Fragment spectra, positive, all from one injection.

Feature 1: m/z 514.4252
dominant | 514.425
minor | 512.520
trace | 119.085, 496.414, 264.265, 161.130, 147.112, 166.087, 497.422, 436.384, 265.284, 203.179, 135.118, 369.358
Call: Best ion formula, uncertain: C33H56NO3+. Retention time: 597 s.

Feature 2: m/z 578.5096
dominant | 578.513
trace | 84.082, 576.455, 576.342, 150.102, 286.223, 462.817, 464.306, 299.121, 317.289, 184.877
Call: The ion is C34H69NNaO4+. This ion alone may not settle the call. Retention time: 604 s.

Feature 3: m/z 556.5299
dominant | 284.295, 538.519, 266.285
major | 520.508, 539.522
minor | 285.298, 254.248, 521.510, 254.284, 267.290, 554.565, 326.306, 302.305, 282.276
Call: Likely the lipid Cer 34:0;O3 (C34H69NO4, [M+H]+). Retention time: 605 s.
Annotated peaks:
  538.519: C34H68NO3+
  520.508: C34H66NO2+
  326.306: C20H40NO2+
  302.305: C18H40NO2+
  284.295: C18H38NO+
  266.285: C18H36N+
  254.284: C17H36N+
  254.248: C16H32NO+

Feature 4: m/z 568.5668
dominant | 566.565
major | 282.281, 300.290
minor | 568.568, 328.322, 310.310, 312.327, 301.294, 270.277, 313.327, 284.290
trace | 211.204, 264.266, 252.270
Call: The ion is C36H74NO3+. A better scan would help confirm this. Retention time: 608 s.

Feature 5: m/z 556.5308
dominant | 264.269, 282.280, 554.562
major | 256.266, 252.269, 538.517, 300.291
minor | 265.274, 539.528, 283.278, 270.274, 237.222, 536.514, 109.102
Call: A weak lead: Cer 34:0;O3, C34H69NO4, [M+H]+. Retention time: 610 s.
Annotated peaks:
  538.517: C34H68NO3+
  282.280: C18H36NO+
  264.269: C18H34N+
  109.102: C8H13+

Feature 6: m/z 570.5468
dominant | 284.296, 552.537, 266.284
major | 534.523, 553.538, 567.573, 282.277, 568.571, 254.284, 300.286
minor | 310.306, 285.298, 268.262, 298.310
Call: The ion is C35H72NO4+. A better scan would help confirm this. Retention time: 613 s.

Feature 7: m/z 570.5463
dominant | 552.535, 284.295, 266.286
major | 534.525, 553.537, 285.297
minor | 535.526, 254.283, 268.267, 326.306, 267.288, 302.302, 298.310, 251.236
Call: A weak lead: Cer 35:0;O3, C35H71NO4, [M+H]+. Retention time: 616 s.
Annotated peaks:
  552.535: C35H70NO3+
  534.525: C35H68NO2+
  326.306: C20H40NO2+
  298.310: C19H40NO+
  284.295: C18H38NO+
  254.283: C17H36N+
  251.236: C17H31O+

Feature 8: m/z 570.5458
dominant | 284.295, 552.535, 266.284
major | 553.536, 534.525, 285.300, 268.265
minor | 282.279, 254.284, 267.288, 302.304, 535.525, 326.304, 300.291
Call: A weak lead: Cer 35:0;O3, C35H71NO4, [M+H]+. Retention time: 618 s.
Annotated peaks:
  552.535: C35H70NO3+
  534.525: C35H68NO2+
  326.304: C20H40NO2+
  302.304: C18H40NO2+
  284.295: C18H38NO+
  282.279: C18H36NO+
  266.284: C18H36N+
  254.284: C17H36N+

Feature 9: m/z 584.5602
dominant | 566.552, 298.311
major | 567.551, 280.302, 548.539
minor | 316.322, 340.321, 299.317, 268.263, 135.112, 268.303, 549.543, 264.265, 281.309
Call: Best ion formula, uncertain: C36H74NO4+. A better scan would help confirm this. Retention time: 628 s.

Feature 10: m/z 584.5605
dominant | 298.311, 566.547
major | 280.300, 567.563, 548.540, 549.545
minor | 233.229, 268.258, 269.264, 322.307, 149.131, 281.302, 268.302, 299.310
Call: Best ion formula, uncertain: C36H74NO4+. A better scan would help confirm this. Retention time: 629 s.

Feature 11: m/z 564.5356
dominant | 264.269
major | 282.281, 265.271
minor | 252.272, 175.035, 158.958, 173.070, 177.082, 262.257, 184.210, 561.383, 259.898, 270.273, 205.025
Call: Best ion formula, uncertain: C36H70NO3+. A better scan would help confirm this. Retention time: 636 s.

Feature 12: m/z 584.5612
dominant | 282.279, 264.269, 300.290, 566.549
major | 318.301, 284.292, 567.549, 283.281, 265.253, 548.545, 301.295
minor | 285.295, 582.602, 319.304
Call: Likely formula C36H73NO4 ([M+H]+, ion C36H74NO4+). Retention time: 644 s.
Annotated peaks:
  566.549: C36H72NO3+
  318.301: C18H40NO3+
  300.290: C18H38NO2+
  282.279: C18H36NO+
  264.269: C18H34N+

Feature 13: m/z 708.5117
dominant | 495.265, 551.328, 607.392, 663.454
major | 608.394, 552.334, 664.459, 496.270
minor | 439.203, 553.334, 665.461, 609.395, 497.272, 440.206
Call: Mass differences fit C2H7N to 663.454. Formula candidates: C44H71NO4P+, score 0.09. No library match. Retention time: 646 s.

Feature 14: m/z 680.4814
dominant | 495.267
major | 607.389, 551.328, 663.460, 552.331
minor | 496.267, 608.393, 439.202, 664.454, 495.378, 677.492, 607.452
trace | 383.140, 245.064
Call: [M+NH4]+ of C42H63O4P, probably Tris(2,4-di-tert-butylphenyl)phosphate, CC(C)(C)c1ccc(OP(=O)(Oc2ccc(C(C)(C)C)cc2C(C)(C)C)Oc2ccc(C(C)(C)C)cc2C(C)(C)C)c(C(C)(C)C)c1. Class: Organic phosphoric acids and derivatives. Retention time: 647 s.
Candidates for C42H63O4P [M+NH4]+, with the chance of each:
  Tris(2,4-di-tert-butylphenyl)phosphate, CC(C)(C)c1ccc(OP(=O)(Oc2ccc(C(C)(C)C)cc2C(C)(C)C)Oc2ccc(C(C)(C)C)cc2C(C)(C)C)c(C(C)(C)C)c1 84%
  other 16%
Annotated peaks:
  607.389: C38H56O4P+
  551.328: C34H48O4P+
  495.267: C30H40O4P+
  439.202: C26H32O4P+
  383.140: C22H24O4P+

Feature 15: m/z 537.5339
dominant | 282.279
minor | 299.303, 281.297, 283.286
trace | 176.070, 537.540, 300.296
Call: Likely formula C34H68N2O2 ([M+H]+, ion C34H69N2O2+). A better scan would help confirm this. Retention time: 672 s.
Candidates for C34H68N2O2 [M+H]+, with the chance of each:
  N-[2-(hexadecanoylamino)ethyl]hexadecanamide, CCCCCCCCCCCCCCCC(=O)NCCNC(=O)CCCCCCCCCCCCCCC 45%
  other 55%
Annotated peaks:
  537.540: C34H69N2O2+ (precursor)
  282.279: C18H36NO+

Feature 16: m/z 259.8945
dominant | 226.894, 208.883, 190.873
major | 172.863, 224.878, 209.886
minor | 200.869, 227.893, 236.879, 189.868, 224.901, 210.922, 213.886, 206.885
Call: Likely inorganic or metal-containing ion. Retention time: 736 s.

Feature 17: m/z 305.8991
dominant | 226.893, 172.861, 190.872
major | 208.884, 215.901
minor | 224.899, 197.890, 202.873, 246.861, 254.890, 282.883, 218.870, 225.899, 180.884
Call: Likely inorganic or metal-containing ion. Retention time: 738 s.

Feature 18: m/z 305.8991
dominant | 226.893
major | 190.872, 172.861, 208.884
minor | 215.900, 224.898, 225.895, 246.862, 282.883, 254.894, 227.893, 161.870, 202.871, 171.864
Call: Likely inorganic or metal-containing ion. Retention time: 745 s.

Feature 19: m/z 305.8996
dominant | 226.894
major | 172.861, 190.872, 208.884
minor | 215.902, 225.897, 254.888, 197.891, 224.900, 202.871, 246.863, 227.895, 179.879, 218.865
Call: Likely inorganic or metal-containing ion. Retention time: 747 s.

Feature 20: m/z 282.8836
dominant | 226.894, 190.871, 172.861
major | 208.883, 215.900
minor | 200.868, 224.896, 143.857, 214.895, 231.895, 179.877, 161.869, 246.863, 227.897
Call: Likely inorganic or metal-containing ion. Retention time: 747 s.

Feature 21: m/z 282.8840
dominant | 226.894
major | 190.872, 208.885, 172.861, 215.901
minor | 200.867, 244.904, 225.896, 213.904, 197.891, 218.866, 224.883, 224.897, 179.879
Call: Likely inorganic or metal-containing ion. Retention time: 748 s.

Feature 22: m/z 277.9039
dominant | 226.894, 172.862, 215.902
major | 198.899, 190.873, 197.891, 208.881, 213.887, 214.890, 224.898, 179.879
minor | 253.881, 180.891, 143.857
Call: Likely inorganic or metal-containing ion. Retention time: 748 s.

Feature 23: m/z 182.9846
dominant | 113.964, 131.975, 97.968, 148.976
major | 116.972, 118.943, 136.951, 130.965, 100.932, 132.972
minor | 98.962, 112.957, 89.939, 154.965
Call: Likely inorganic or metal-containing ion. Retention time: 750 s.

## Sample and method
Organism: Mus musculus
Mass spectrometer: impact
Extract: methanol-water (1:1)
Method: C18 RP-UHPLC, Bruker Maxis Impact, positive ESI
Material: caecum tissue
Health: healthy
Data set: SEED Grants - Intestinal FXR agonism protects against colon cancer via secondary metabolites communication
